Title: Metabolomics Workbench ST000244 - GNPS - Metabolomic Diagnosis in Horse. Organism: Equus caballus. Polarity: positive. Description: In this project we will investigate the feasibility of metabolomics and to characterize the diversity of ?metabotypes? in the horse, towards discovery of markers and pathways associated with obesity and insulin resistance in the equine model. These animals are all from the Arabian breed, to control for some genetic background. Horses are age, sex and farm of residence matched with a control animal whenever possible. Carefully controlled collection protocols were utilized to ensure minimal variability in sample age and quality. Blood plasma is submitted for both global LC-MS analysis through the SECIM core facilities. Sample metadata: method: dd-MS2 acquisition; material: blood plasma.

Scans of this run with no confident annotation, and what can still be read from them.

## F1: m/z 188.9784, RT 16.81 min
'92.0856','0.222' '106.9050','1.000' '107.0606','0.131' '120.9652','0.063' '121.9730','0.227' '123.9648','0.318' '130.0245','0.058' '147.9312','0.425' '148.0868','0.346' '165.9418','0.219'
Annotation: Reads as inorganic or metal-containing ion. (p = 0.80)

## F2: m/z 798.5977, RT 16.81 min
'86.0970','0.130' [C5H12N+] '98.0969','0.131' [C6H12N+] '124.9997','0.032' '146.9818','0.072' '184.0734','1.000' [C5H15NO4P+] '185.0770','0.039' '196.0733','0.456' [C6H15NO4P+] '197.0773','0.024'
Annotation: C45H85NO8P+; most likely C45H84NO8P as [M+H]+. No structure assigned. (p = 0.87)

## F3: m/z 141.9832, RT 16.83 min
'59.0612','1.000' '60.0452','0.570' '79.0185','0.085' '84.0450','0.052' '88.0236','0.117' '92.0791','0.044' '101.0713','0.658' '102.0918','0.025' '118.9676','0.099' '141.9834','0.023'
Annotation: Fragments with one fitting formula: 79.0185 C5H3O+.

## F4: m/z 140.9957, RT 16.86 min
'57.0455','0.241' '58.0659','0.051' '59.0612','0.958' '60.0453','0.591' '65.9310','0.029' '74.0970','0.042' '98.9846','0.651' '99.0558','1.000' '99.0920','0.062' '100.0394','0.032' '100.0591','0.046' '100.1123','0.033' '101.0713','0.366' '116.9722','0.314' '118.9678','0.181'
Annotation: Losses from the precursor: C2H2O to 98.9846.

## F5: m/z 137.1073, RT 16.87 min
'56.0502','0.059' [C3H6N+ (C5H7N lost)] '95.0609','0.170' [C5H7N2+ (C3H6 lost)] '96.0446','0.043' '96.0563','0.066' '97.0401','0.068' '97.0768','0.295' [C5H9N2+ (C3H4 lost)] '119.0605','0.049' '137.1074','1.000' [C8H13N2+ (precursor)]
Annotation: C8H13N2+; most likely C8H12N2 as [M+H]+. No structure assigned. A better scan would help confirm this. (p = 0.88).
Possible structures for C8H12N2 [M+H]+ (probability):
- 3,5-dimethyl-1-prop-2-enylpyrazole, C=CCn1nc(C)cc1C, p=0.08
- 2-Methyl-3-propylpyrazine, CCCc1nccnc1C, p=0.03
- 2,4-dimethyl-1-prop-1-en-2-ylimidazole, C=C(C)n1cc(C)nc1C, p=0.03
- not listed, p=0.86

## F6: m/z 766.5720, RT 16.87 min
'57.0343','0.100' [C3H5O+] '57.0707','0.240' [C4H9+] '60.0815','0.027' '69.0705','0.023' '71.0863','0.240' [C5H11+] '81.0704','0.028' '85.1018','0.167' [C6H13+] '86.0970','0.356' [C5H12N+] '95.0861','0.032' '97.1015','0.020' '99.1173','0.030' '120.9661','0.021' '124.9999','0.036' '146.9818','0.481' '184.0734','1.000' [C5H15NO4P+] '185.0768','0.034' '561.5272','0.055' [C37H69O3+] '583.5077','0.051' [C39H67O3+] '707.4979','0.046'
Annotation: Best ion formula, uncertain: C44H81NO7P+. (p = 0.79)

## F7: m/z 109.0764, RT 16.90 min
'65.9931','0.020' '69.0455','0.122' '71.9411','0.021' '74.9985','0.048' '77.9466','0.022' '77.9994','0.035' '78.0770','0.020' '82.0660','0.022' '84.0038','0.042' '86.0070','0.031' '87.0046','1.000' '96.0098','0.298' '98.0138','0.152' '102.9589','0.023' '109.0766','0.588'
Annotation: Best ion formula, uncertain: C6H9N2+. This spectrum alone may not be enough to confirm it. Some main peaks are unassigned, so the spectrum may be mixed.

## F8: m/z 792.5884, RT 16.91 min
'55.0550','0.045' [C4H7+] '57.0343','0.035' '57.0708','0.141' [C4H9+] '67.0549','0.039' '69.0706','0.203' [C5H9+] '71.0737','0.023' '71.0861','0.111' [C5H11+] '81.0706','0.029' '83.0862','0.191' [C6H11+] '85.1017','0.039' '86.0970','0.404' [C5H12N+] '95.0859','0.073' [C7H11+] '97.1017','0.170' [C7H13+] '98.0970','0.177' [C6H12N+] '104.1070','0.024' '109.1017','0.028' '111.1172','0.095' [C8H15+] '124.9998','0.038' '125.1322','0.023' '146.9819','0.530' '184.0734','1.000' [C5H15NO4P+] '185.0768','0.096' '186.0778','0.044' '187.0809','0.022' '502.3279','0.034' '545.4748','0.025' '587.5429','0.038' '609.5184','0.074'
Annotation: Probably PC O-38:6, C46H82NO7P, as [M+H]+. (p = 0.89)

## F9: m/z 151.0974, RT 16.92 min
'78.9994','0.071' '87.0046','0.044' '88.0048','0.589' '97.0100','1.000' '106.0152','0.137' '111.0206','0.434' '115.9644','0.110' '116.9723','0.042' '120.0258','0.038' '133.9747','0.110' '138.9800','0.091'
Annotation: Composition C6H15O4+; not identified further. Some main peaks are unassigned, so the spectrum may be mixed.

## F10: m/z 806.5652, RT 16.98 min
'57.0707','0.035' '67.0549','0.034' '69.0706','0.030' '81.0705','0.054' [C6H9+] '83.0860','0.032' '86.0970','0.347' [C5H12N+] '93.0704','0.031' '95.0861','0.066' [C7H11+] '97.1017','0.031' '109.1017','0.044' [C8H13+] '121.1014','0.033' '146.9818','1.000' [C2H5NaO4P+] '184.0734','0.148' '601.5175','0.111' '602.5219','0.046' '623.5011','0.173' '624.5024','0.037'
Annotation: C44H82NNaO8P+; most likely C44H82NO8P as [M+Na]+. No structure assigned. (p = 0.83)

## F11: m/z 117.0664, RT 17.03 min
'57.0457','0.125' [C2H5N2+ (C2H4O2 lost)] '58.0298','0.118' [C2H4NO+ (C2H5NO lost)] '60.0454','0.284' [C2H6NO+ (C2H3NO lost)] '70.0661','0.088' '72.0455','0.209' [C3H6NO+ (CH3NO lost)] '72.0817','0.071' '73.0293','0.193' [C3H5O2+ (CH4N2 lost)] '75.0113','0.409' '75.0563','0.615' [C2H7N2O+ (C2H2O lost)] '77.0144','0.330' '78.0113','0.092' '88.0765','0.050' '100.0401','1.000' [C4H6NO2+ (NH3 lost)]
Annotation: C4H9N2O2+; most likely C4H8N2O2 as [M+H]+. No structure assigned. (p = 0.85).
Possible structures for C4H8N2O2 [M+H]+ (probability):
- N-acetyl-2-aminoacetamide, CC(=O)NC(=O)CN, p=0.13
- not listed, p=0.87

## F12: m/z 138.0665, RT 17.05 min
'54.0348','0.074' [C3H4N+ (C3H4N2O lost)] '55.0301','0.257' [C2H3N2+ (C4H5NO lost)] '56.0380','0.027' '56.0505','0.195' [C3H6N+ (C3H2N2O lost)] '68.0504','0.129' [C4H6N+ (C2H2N2O lost)] '69.0458','0.970' [C3H5N2+ (C3H3NO lost)] '70.0297','0.062' [C3H4NO+ (C3H4N2 lost)] '70.0490','0.021' '81.0456','0.045' [C4H5N2+ (C2H3NO lost)] '83.0500','0.029' '83.0614','0.029' '93.0457','0.057' [C5H5N2+ (CH3NO lost)] '95.0613','0.249' [C5H7N2+ (HNCO lost)] '96.0565','1.000' [C4H6N3+ (C2H2O lost)] '97.0406','0.136' [C4H5N2O+ (C2H3N lost)] '97.0528','0.021' '97.0649','0.112' '97.0768','0.104' '98.0486','0.063' '98.0721','0.078' '110.0726','0.087' [C5H8N3+ (CO lost)] '111.0561','0.239' [C5H7N2O+ (HCN lost)] '120.0566','0.101' [C6H6N3+ (H2O lost)] '138.0667','0.460' [C6H8N3O+ (precursor)]
Annotation: C6H8N3O+; most likely C6H7N3O as [M+H]+. No structure assigned. (p = 0.83).
Possible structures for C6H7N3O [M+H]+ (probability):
- N,N-bis(cyanomethyl)acetamide, CC(=O)N(CC#N)CC#N, p=0.14
- 2-[cyanomethyl(2-oxoethyl)amino]acetonitrile, N#CCN(CC#N)CC=O, p=0.04
- not listed, p=0.82

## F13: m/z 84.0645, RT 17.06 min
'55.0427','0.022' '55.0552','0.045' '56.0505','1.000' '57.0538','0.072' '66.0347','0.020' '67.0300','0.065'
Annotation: Unassigned.

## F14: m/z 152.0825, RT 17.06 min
'55.0551','0.030' '67.0551','0.027' '68.0332','0.023' '69.0219','0.047' '69.0456','0.022' '69.0707','0.025' '79.0549','0.039' '82.0532','0.024' '83.0499','0.170' [C5H7O+ (C2H3N3 lost)] '83.0610','0.042' [C4H7N2+ (C3H3NO lost)] '93.0455','0.032' '93.0706','0.038' '94.0532','0.086' '97.0656','0.030' '97.0766','0.025' '109.0403','0.057' [C5H5N2O+ (C2H5N lost)] '109.0642','0.057' '110.0483','0.132' [C5H6N2O+•] '110.0719','0.471' [C5H8N3+ (C2H2O lost)] '111.0560','0.024' '111.0797','1.000' '122.0718','0.020' '124.0877','0.032' '134.0716','0.073' [C7H8N3+ (H2O lost)] '135.0795','0.115' [C7H9N3+•] '138.0664','0.063' [C6H8N3O+ (CH2 lost)] '152.0822','0.121' [C7H10N3O+ (precursor)]
Annotation: Best ion formula, uncertain: C7H10N3O+. (p = 0.80)

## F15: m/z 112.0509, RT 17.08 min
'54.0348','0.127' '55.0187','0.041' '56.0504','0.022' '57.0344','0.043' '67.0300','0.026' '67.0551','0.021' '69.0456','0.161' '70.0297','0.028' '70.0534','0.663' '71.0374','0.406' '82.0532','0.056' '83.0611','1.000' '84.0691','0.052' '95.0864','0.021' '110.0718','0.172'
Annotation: Losses from the precursor: HNCO to 69.0456. Fragments with one fitting formula: 69.0456 C3H5N2+, 54.0348 C3H4N+.

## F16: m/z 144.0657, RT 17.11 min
'57.0341','0.069' [C3H5O+ (C3H5NO2 lost)] '60.0453','0.317' [C2H6NO+ (C4H4O2 lost)] '77.9050','0.056' '83.0137','0.087' [C4H3O2+ (C2H7NO lost)] '85.0291','1.000' [C4H5O2+ (C2H5NO lost)] '87.0686','0.141' '102.0920','0.973' '104.0374','0.098' '105.0270','0.051' '126.0554','0.242' [C6H8NO2+ (H2O lost)] '144.0660','0.972' [C6H10NO3+ (precursor)]
Annotation: C6H10NO3+; most likely C6H9NO3 as [M+H]+. No structure assigned. (p = 0.82)

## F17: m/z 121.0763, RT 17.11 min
'52.0191','0.098' [C3H2N+ (C4H7N lost)] '53.0395','0.023' '54.0348','0.155' [C3H4N+ (C4H5N lost)] '55.0300','0.025' '56.0378','0.031' '66.0347','0.058' [C4H4N+ (C3H5N lost)] '67.0299','0.219' [C3H3N2+ (C4H6 lost)] '68.0503','0.114' [C4H6N+ (C3H3N lost)] '79.0299','1.000' [C4H3N2+ (C3H6 lost)] '79.0551','0.053' [C6H7+ (CH2N2 lost)] '80.0332','0.093' '80.0377','0.159' [C4H4N2+•] '80.0503','0.037' '81.0455','0.586' [C4H5N2+ (C3H4 lost)] '93.0454','0.640' [C5H5N2+ (C2H4 lost)] '93.0707','0.024' '94.0487','0.062' '95.0610','0.071' [C5H7N2+ (C2H2 lost)] '105.0340','0.076' '106.0406','0.026' '121.0766','0.077' [C7H9N2+ (precursor)]
Annotation: C7H9N2+; most likely C7H8N2 as [M+H]+. No structure assigned. (p = 0.70)

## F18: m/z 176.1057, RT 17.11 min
'68.0504','0.047' [C4H6N+] '82.0533','0.385' '83.0611','0.020' '93.0457','0.034' '94.0532','0.272' '95.0611','0.140' '108.0688','0.100' '120.0559','0.044' '134.0716','0.352' '135.0794','1.000' [C7H12NaO+ (C2H3N lost)] '136.0827','0.047' '161.0823','0.065' '176.1060','0.589' [C9H15NNaO+ (precursor)]
Annotation: Best ion formula, uncertain: C9H15NNaO+. Another ion of the same compound would help confirm this. (p = 0.69)

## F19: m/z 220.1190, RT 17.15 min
'137.0823','0.401' [C6H9N4+ (C4H5NO lost)] '161.0822','0.211' [C8H9N4+ (C2H5NO lost)] '178.1087','0.156' [C8H12N5+ (C2H2O lost)] '179.0928','1.000' [C8H11N4O+ (C2H3N lost)] '180.0966','0.053' '197.1036','0.080' '202.1090','0.165' [C10H12N5+ (H2O lost)] '220.1194','0.150' [C10H14N5O+ (precursor)]
Annotation: Best ion formula, uncertain: C10H14N5O+. (p = 0.64)
